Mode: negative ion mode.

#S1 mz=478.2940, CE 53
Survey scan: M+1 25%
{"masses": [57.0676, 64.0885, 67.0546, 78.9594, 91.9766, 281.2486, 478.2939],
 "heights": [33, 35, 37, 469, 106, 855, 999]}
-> Likely the lipid LPE 18:1 (C23H46NO7P, [M-H]-). This scan alone may not settle the call. Retention 7.9 min.
Annotated peaks: m/z 67.0546 C5H7-; m/z 78.9594 O3P-; m/z 281.2486 C18H33O2-; m/z 478.2939 precursor

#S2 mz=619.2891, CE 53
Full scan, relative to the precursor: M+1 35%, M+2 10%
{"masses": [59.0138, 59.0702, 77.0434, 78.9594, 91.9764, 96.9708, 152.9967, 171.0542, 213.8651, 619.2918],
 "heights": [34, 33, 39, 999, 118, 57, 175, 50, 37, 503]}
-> A weak lead: LPI 20:4, C29H49O12P, [M-H]-. Retention 7.8 min.
Annotated peaks: m/z 78.9594 O3P-; m/z 96.9708 H2O4P-; m/z 152.9967 C3H6O5P-; m/z 619.2918 precursor

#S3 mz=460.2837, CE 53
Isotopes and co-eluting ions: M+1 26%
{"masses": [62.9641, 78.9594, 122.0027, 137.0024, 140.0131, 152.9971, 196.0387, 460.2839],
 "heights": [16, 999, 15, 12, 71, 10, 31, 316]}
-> Tentative composition C23H43NO6P-. Retention 7.9 min.
Annotated peaks: m/z 78.9594 O3P-; m/z 140.0131 C2H7NO4P-; m/z 460.2839 precursor

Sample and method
Sample origin: Rattus norvegicus
Instrument: Thermo Q Exactive Orbitrap
Health: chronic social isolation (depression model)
Treatment: vehicle (saline)
Time: 3 weeks treatment
Material: serum
This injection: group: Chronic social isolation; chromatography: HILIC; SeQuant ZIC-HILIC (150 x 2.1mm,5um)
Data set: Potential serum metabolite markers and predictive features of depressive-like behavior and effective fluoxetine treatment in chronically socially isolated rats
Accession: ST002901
